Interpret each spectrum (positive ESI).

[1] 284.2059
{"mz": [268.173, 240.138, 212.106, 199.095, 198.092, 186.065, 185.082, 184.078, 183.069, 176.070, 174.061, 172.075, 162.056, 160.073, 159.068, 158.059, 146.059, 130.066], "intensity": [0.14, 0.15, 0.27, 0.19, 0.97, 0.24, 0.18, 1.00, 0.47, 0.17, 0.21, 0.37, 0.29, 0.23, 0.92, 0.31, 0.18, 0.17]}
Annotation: Likely calcium adduct ion: CaC15H32O2+. This scan alone may not settle the call. Eluted at 4.4 min.

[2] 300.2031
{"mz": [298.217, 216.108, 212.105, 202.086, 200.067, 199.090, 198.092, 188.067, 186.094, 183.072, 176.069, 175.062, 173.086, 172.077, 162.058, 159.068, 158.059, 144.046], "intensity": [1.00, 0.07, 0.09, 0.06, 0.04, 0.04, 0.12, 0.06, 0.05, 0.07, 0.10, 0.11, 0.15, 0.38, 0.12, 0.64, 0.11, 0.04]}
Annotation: Likely calcium adduct ion: CaC18H30N+. Eluted at 4.5 min.

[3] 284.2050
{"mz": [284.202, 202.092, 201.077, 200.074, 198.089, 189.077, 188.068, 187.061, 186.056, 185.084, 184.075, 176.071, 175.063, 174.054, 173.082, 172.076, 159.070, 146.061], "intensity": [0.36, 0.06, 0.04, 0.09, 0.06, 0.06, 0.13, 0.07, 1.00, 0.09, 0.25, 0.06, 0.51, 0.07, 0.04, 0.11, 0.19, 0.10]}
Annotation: Tentative composition C19H26NO+. This scan alone may not settle the call. Much of the strong signal is not assigned to this ion. Eluted at 4.8 min.

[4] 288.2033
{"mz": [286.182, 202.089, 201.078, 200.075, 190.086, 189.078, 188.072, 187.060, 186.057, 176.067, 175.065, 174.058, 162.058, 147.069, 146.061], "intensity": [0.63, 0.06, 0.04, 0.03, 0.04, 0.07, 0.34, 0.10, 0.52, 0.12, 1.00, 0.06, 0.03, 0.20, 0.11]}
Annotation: Likely calcium adduct ion: CaC17H30N+. Eluted at 4.9 min.

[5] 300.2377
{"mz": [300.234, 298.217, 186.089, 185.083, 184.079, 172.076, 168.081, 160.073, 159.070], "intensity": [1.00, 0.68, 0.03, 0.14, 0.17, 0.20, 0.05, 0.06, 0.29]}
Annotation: Composition C20H30NO+; not identified further. Eluted at 5.0 min.

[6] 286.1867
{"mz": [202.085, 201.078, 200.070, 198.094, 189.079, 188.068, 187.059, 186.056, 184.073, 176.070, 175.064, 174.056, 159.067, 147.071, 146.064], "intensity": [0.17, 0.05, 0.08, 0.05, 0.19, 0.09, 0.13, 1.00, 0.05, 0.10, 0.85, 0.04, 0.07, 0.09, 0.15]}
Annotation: Likely calcium adduct ion: CaC15H29NNa+. Eluted at 5.1 min.

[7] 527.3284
{"mz": [527.322, 509.285, 383.259, 382.265, 381.258, 373.921, 358.188, 357.188, 331.167, 321.118, 317.133, 245.110, 221.103, 211.132, 189.061, 187.060, 169.045, 153.128], "intensity": [1.00, 0.05, 0.05, 0.20, 0.88, 0.05, 0.11, 0.55, 0.07, 0.07, 0.05, 0.10, 0.05, 0.71, 0.05, 0.10, 0.13, 0.06], "annotation": ["", "", "", "", "C20H38NaO5+", "", "", "", "", "", "", "", "C9H17O6+", "", "", "C8H11O5+", "", "C10H17O+"]}
Annotation: Tentatively Rha-C10-C10, CCCCCCCC(CC(=O)O)OC(=O)CC(CCCCCCC)OC1OC(C)C(O)C(O)C1O or a related isomer (C26H48O9, [M+Na]+). Likely class: Fatty Acyls. Eluted at 5.2 min.
Structure candidates for C26H48O9 [M+Na]+, most likely first: Rha-C10-C10, CCCCCCCC(CC(=O)O)OC(=O)CC(CCCCCCC)OC1OC(C)C(O)C(O)C1O (0.70); CCCCCCCCC(OC(=O)CC(CCCCCCC)OC1OC(C)C(O)C(O)C1O)C(=O)O (0.04); not listed (0.26)

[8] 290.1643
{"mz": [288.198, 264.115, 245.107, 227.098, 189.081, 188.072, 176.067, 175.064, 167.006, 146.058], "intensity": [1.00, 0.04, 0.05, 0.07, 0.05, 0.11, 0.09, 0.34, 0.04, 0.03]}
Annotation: Tentative composition C14H20N5O2+. Much of the strong signal is not assigned to this ion. Eluted at 5.3 min.

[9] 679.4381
{"mz": [293.125, 275.113, 217.185, 200.169, 199.171, 195.071, 182.162, 181.161, 172.142, 171.139, 164.153, 163.151, 153.129, 153.065, 135.121, 123.119, 111.044, 79.054], "intensity": [0.13, 0.15, 0.15, 0.11, 0.66, 0.10, 0.25, 1.00, 0.23, 0.72, 0.22, 0.38, 0.95, 0.10, 0.22, 0.13, 0.11, 0.10], "annotation": ["C12H21O8+", "C12H19O7+", "", "", "C12H23O2+", "", "", "", "", "C10H19O2+", "", "", "C10H17O+", "", "", "", "C6H7O2+", "C6H7+"]}
Annotation: Composition C34H63O13+; not identified further. Likely class: Fatty Acyls. Eluted at 5.4 min.

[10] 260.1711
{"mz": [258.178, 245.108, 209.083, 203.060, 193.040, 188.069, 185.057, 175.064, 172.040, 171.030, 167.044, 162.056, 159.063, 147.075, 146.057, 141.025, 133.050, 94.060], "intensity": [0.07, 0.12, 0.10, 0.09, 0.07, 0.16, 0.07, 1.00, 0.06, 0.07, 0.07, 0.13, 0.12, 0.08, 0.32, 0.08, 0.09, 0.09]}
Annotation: Likely calcium adduct ion: CaC15H26N+. This scan alone may not settle the call. Eluted at 5.7 min.

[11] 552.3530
{"mz": [443.266, 410.299, 409.290, 385.217, 357.187, 291.144, 263.040, 245.039, 239.165, 227.095, 211.129, 201.006, 187.053, 182.158, 163.146, 153.128, 129.050, 85.028], "intensity": [0.10, 0.13, 1.00, 0.33, 0.58, 0.12, 0.13, 0.22, 0.17, 0.09, 0.25, 0.12, 0.08, 0.09, 0.17, 0.10, 0.09, 0.12], "annotation": ["C23H39O8+", "", "", "C20H33O7+", "C18H29O7+", "C13H23O7+", "", "", "C14H23O3+", "", "", "", "", "", "", "C10H17O+", "", "C4H5O2+"]}
Annotation: Tentative composition C30H50NO8+. Eluted at 5.8 min.

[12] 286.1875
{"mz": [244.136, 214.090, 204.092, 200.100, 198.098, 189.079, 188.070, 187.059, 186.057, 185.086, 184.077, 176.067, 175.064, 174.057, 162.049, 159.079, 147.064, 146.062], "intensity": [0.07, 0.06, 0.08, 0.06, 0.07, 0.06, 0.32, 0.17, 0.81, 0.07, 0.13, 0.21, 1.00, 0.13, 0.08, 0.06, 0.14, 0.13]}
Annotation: Likely calcium adduct ion: CaC17H28N+. This scan alone may not settle the call. Eluted at 5.9 min.

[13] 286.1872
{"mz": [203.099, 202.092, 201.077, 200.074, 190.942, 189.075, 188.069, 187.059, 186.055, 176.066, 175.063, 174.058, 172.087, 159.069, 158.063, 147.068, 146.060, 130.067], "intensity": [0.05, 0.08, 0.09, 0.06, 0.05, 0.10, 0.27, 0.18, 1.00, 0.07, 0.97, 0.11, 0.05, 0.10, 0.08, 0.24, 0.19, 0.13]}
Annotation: Likely calcium adduct ion: CaC15H29NNa+. Eluted at 7.3 min.

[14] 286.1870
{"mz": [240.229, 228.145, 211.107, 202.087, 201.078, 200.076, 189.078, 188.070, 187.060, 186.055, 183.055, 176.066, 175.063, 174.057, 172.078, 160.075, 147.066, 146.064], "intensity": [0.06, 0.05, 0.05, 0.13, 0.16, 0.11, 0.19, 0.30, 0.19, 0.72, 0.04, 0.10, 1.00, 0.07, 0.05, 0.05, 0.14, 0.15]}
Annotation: Likely calcium adduct ion: CaC15H29NNa+. Eluted at 7.9 min.

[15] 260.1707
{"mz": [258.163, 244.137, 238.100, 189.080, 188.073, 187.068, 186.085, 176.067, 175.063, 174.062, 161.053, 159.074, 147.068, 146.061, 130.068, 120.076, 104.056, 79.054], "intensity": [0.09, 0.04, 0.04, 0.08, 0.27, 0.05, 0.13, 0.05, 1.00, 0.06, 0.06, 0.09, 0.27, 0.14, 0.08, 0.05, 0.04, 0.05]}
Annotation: Likely calcium adduct ion: CaC15H26N+. This scan alone may not settle the call. Eluted at 7.9 min.

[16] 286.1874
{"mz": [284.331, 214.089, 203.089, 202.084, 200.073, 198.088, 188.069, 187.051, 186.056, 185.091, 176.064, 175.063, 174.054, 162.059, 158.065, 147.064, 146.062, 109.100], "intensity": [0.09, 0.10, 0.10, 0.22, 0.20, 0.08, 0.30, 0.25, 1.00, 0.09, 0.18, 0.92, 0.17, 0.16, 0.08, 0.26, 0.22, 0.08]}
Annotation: Likely calcium adduct ion: CaC17H28N+. This scan alone may not settle the call. Eluted at 8.2 min.

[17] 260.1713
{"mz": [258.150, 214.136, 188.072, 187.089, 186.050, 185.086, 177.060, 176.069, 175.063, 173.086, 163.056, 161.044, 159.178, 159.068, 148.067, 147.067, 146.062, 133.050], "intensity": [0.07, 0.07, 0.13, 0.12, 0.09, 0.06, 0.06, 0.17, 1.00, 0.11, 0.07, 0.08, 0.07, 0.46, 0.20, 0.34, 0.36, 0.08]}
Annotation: Likely calcium adduct ion: CaC15H26N+. Eluted at 8.3 min.

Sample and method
Organism or sample type: Pseudomonas aeruginosa
Acquired on: microTOF LC
Strain: PA14
Genotype: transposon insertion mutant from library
Extract: ethyl acetate/methanol
Data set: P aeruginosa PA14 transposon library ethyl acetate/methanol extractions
Keywords: proteomics
